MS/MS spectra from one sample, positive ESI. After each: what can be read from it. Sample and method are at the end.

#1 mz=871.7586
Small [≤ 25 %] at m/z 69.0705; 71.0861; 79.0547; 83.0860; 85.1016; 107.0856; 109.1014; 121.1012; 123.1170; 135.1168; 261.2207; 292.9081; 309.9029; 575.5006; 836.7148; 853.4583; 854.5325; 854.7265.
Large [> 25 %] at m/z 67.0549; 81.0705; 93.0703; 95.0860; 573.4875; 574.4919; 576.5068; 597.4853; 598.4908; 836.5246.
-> Ion formula C55H100NO6+; adduct and structure open. The selected precursor is its M+1 isotope peak. CE 30.

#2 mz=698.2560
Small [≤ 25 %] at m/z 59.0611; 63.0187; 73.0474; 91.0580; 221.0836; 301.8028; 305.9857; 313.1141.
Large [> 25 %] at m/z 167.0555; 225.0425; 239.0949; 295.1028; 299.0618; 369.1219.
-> Reads as siloxane background ion. CE 30.

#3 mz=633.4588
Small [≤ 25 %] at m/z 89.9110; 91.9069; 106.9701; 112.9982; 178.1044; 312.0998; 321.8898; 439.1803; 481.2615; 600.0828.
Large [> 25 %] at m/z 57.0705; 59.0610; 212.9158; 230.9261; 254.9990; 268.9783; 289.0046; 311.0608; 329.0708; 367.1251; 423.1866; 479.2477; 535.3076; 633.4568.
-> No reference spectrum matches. No confident formula. Low-mass fragments fit 59.0610 C2H7N2+, 57.0705 C4H9+. CE 30.

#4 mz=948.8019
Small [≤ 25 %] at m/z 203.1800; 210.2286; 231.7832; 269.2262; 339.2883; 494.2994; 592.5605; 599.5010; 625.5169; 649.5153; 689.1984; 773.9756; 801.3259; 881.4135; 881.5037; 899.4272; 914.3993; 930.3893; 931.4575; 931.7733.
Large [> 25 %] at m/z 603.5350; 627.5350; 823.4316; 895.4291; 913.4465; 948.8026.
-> Ion formula C61H106NO6+; adduct and structure open. Some main peaks are unassigned, so the spectrum may be mixed. CE 30.

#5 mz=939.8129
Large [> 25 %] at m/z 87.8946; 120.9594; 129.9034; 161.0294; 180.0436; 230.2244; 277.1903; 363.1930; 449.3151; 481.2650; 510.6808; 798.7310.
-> Ion formula C59H107N2O6+; adduct and structure open. This ion alone may not settle the call. CE 30.

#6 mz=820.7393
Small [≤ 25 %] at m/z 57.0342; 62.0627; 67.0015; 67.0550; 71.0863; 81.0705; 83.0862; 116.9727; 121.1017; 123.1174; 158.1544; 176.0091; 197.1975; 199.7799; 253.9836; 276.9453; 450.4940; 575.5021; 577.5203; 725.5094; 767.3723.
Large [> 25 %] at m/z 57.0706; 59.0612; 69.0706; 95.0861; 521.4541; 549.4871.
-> Ion formula C51H98NO6+; adduct and structure open. CE 30.

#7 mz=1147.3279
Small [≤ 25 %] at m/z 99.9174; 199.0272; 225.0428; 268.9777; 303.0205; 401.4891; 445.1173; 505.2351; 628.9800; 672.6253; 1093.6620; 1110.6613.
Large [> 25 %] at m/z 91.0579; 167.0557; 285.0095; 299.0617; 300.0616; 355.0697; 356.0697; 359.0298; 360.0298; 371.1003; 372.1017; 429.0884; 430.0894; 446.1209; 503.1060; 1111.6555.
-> Reads as siloxane background ion. CE 30.

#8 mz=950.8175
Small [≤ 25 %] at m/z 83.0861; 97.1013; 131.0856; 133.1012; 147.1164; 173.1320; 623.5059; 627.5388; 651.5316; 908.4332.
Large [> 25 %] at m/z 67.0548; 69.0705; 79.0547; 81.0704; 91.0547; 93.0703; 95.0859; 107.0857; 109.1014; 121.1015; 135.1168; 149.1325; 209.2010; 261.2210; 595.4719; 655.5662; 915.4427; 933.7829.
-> Ion formula C61H108NO6+; adduct and structure open. Class: Glycerolipids. CE 30.
Peaks: 627.5388 C41H71O4+; 623.5059 C41H67O4+; 149.1325 C11H17+; 147.1164 C11H15+; 135.1168 C10H15+; 133.1012 C10H13+; 131.0856 C10H11+; 121.1015 C9H13+; 109.1014 C8H13+; 107.0857 C8H11+; 97.1013 C7H13+; 95.0859 C7H11+; 93.0703 C7H9+; 91.0547 C7H7+; 83.0861 C6H11+; 81.0704 C6H9+; 79.0547 C6H7+; 69.0705 C5H9+; 67.0548 C5H7+
